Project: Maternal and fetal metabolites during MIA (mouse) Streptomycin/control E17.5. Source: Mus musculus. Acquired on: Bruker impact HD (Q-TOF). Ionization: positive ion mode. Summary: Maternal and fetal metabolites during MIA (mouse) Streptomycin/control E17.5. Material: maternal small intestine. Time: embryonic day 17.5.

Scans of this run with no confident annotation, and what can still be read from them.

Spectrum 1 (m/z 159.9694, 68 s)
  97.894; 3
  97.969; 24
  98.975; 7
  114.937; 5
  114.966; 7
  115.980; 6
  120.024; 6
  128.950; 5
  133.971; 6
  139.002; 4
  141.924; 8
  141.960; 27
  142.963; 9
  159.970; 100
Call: Likely inorganic or metal-containing ion.

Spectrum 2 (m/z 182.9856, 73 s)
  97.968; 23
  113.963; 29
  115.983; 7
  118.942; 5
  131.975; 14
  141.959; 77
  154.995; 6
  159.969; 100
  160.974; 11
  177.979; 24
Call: Likely inorganic or metal-containing ion.

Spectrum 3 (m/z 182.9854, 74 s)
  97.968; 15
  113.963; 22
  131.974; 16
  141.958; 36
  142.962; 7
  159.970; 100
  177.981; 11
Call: Likely inorganic or metal-containing ion.

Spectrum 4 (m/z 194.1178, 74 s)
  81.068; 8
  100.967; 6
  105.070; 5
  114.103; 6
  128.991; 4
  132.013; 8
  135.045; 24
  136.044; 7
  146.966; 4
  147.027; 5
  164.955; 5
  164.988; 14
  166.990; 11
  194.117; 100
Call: The ion is C11H16NO2+.

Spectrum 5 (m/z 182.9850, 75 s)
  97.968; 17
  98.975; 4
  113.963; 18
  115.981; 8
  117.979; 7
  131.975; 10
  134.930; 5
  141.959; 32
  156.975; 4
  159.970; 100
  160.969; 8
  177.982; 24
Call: Likely inorganic or metal-containing ion.

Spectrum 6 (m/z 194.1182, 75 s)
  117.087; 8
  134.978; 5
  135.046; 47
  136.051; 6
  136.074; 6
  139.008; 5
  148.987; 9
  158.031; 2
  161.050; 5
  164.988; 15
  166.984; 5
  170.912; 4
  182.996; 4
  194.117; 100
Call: The ion is C11H16NO2+. This scan alone may not settle the call.

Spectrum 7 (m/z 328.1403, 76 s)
  112.049; 16
  120.079; 9
  132.082; 9
  136.063; 7
  137.060; 9 C8H9O2+ (loss of C7H13NO5)
  176.996; 7
  233.108; 8
  236.970; 7
  246.116; 9
  264.123; 22 C14H18NO4+ (loss of CH2O2 + H2O)
  265.131; 7
  310.128; 100 C15H20NO6+ (loss of H2O)
  311.130; 7
  328.141; 16 precursor
Call: Best ion formula, uncertain: C15H22NO7+.

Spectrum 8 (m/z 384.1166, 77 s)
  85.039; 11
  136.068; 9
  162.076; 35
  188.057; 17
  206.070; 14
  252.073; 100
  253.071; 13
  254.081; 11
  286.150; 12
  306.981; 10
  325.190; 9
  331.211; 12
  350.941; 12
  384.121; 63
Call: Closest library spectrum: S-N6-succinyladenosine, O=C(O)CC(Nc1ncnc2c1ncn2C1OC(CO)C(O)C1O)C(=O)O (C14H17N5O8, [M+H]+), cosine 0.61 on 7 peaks; too weak to name it. Formula candidates: C17H17F3N3O4+ (58% of fragment height). Small ions: 85.039 C3H5N2O+.

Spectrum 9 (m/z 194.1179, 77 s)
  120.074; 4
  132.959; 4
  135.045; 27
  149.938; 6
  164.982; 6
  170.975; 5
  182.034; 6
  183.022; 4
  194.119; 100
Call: Best ion formula, uncertain: C11H16NO2+.

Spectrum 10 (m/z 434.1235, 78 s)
  76.022; 9 C2H6NS+
  117.014; 10
  127.040; 36 C6H7O3+
  136.060; 10 C4H10NO4+
  152.057; 9
  162.021; 50
  170.026; 11
  179.049; 100
  233.052; 17 C8H11NO7+•
  245.061; 15 C5H13N2O9+ (loss of C11H11NS)
  305.078; 20 C14H13N2O6+ (loss of C2H11NO3S)
  308.095; 61 C15H18NO4S+ (loss of CH6N2O5)
  309.095; 12 C13H15N3O6+•
  434.122; 73 precursor
Call: Best ion formula, uncertain: C16H24N3O9S+. Class: Carboxylic acids and derivatives.

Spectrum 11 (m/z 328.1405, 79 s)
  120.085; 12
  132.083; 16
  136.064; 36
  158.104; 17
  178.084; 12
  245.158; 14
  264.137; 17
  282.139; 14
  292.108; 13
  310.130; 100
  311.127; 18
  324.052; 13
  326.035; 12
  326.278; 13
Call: Best ion formula, uncertain: C16H18N5O3+.

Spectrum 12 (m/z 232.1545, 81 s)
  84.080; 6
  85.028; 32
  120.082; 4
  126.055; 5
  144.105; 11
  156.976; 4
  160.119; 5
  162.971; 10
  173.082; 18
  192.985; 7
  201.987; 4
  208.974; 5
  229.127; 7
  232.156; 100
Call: The ion is C11H22NO4+.

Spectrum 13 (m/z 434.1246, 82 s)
  76.021; 11 C2H6NS+
  112.050; 8 C4H6N3O+
  127.040; 36 C6H7O3+
  130.050; 16 C5H8NO3+
  136.064; 12 C7H8N2O+•
  160.072; 9 C5H10N3O3+
  162.024; 41
  179.048; 77
  233.052; 11 C12H11NO2S+•
  305.082; 33 C11H17N2O6S+ (loss of C5H7NO3)
  307.992; 8
  308.091; 97 C10H18N3O6S+ (loss of C6H6O3)
  359.090; 12
  434.123; 100 precursor
Call: Ion C16H24N3O9S+, likely [M+H]+ of C16H23N3O9S; structure open. Class: Carboxylic acids and derivatives. This scan alone may not settle the call.

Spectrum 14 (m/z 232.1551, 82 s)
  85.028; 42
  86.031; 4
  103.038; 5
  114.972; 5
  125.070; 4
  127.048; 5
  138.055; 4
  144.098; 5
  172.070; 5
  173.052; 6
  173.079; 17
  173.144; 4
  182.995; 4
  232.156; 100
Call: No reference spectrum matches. No formula scored well. Small ions: 85.028 C4H5O2+.

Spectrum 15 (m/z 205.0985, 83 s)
  118.062; 5
  130.066; 12 C9H8N+ indolylmethyl (quinolinium)
  132.081; 4 C9H10N+ (*Cc1c[nH]c2ccccc12)
  142.079; 4
  144.085; 11
  146.024; 6
  146.061; 34 C9H8NO+ (loss of C2H5NO)
  159.090; 5
  173.100; 4
  188.072; 100 C11H10NO2+ (loss of NH3)
  189.050; 7
  189.076; 5
  202.062; 4
  205.098; 33 precursor
Call: [M+H]+ of C11H12N2O2, probably Tryptophan, NC(Cc1c[nH]c2ccccc12)C(=O)O. Class: Indoles and derivatives.
Chance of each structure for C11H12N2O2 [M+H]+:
Tryptophan, NC(Cc1c[nH]c2ccccc12)C(=O)O, p=0.80
not listed, p=0.20

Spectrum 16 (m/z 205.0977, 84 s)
  118.065; 11 C8H8N+ (loss of C3H5NO2)
  132.082; 8
  144.080; 7
  146.061; 40
  159.093; 6
  188.071; 100 C11H10NO2+ (loss of NH3)
  189.074; 12
  205.099; 30 precursor
Call: Ion C11H13N2O2+, likely [M+H]+ of C11H12N2O2; structure open. This scan alone may not settle the call.
Chance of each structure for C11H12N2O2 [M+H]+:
2-(1H-indol-3-ylmethylamino)acetic acid, O=C(O)CNCc1c[nH]c2ccccc12, p=0.39
Tryptophan, NC(Cc1c[nH]c2ccccc12)C(=O)O, p=0.13
not listed, p=0.48

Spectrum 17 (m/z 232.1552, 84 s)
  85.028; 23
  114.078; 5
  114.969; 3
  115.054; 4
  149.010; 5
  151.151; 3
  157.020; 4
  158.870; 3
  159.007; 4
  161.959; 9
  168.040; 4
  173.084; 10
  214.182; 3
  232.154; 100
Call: The ion is C11H22NO4+. This scan alone may not settle the call.

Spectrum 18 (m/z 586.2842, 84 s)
  86.095; 12
  184.153; 5
  185.095; 13 C11H11N3+•
  213.089; 9 C10H9N6+
  227.083; 7
  235.111; 5 C15H13N3+•
  243.116; 12
  243.151; 6
  244.096; 6 C14H14NO3+
  261.121; 21
  326.170; 8
  454.225; 5 C15H32N7O9+ (loss of C9H8O)
  584.535; 6
  586.281; 100 precursor
Call: Ion C24H40N7O10+, likely [M+H]+ of C24H39N7O10; structure open. Class: Polypeptides. This scan alone may not settle the call.
Chance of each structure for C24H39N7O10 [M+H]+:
CC(C)CC(NC(=O)C1CCCN1C(=O)C(N)CC(=O)O)C(=O)NC(CCC(N)=O)C(=O)NC(CC(N)=O)C(=O)O (in silico), p=0.10
not listed, p=0.90

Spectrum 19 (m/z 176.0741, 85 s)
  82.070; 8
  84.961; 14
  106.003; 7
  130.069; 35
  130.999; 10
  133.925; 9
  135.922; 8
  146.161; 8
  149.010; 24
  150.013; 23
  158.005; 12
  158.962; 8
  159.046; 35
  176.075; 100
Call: Best ion formula, uncertain: C7H14NO2S+.

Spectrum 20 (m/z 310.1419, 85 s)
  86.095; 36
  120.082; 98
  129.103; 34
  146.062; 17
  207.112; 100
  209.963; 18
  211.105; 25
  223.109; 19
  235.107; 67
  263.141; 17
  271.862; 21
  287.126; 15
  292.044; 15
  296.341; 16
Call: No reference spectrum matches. No formula scored well. Small ions: 129.103 C6H13N2O+.

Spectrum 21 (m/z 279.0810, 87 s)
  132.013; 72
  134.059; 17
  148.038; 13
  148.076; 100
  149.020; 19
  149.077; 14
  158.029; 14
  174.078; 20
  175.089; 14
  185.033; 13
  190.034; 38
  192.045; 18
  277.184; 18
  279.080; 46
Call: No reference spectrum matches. No formula scored well.

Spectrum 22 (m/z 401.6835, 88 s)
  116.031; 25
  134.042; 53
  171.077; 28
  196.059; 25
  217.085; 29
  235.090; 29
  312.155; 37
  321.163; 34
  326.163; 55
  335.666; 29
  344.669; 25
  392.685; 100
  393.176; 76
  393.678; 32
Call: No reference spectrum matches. No formula scored well. Small ions: 171.077 C7H11N2O3+.

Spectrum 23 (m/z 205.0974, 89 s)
  118.065; 16 C8H8N+ (loss of C3H5NO2)
  144.082; 9 C10H10N+ (loss of CH3NO2)
  146.062; 41
  159.091; 9
  188.070; 100 C11H10NO2+ (loss of NH3)
  189.072; 9
  205.098; 21 precursor
Call: Ion C11H13N2O2+, likely [M+H]+ of C11H12N2O2; structure open. This scan alone may not settle the call.
Chance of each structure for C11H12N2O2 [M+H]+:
Tryptophan, NC(Cc1c[nH]c2ccccc12)C(=O)O, p=0.23
not listed, p=0.77

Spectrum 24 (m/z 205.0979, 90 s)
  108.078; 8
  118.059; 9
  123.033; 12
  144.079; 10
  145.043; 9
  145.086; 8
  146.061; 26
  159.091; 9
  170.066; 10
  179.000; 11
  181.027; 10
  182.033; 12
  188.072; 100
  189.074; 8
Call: Ion C11H13N2O2+, likely [M+H]+ of C11H12N2O2; structure open.

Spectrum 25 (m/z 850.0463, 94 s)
  174.001; 5
  213.124; 7
  315.953; 5
  327.999; 5
  356.963; 6
  409.042; 5
  468.891; 6
  602.248; 6
  630.266; 5
  675.977; 23
  764.270; 7
  807.998; 100 C33H19KN7O10S3+ (loss of C3H6)
  808.998; 18
  850.052; 34 precursor
Call: Best ion formula, uncertain: C36H25KN7O10S3+.

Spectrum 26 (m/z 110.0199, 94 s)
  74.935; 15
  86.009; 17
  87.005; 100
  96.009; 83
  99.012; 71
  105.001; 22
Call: Reads as magnesium adduct ion (MgC2H7O2Na+). This scan alone may not settle the call.

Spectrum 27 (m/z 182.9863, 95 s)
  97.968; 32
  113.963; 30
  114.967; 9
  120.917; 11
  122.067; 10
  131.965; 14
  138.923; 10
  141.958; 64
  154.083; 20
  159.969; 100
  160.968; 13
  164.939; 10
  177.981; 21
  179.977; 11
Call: Likely inorganic or metal-containing ion.

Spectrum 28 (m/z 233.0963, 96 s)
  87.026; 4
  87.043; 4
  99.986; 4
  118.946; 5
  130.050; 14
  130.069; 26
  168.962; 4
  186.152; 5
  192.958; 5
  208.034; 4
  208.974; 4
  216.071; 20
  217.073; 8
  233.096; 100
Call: The ion is C9H17N2O3S+. This scan alone may not settle the call.

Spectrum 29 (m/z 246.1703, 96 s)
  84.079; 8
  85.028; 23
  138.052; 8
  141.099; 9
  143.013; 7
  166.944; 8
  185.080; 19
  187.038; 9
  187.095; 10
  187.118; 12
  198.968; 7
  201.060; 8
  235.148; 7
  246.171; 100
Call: Best ion formula, uncertain: C12H24NO4+.
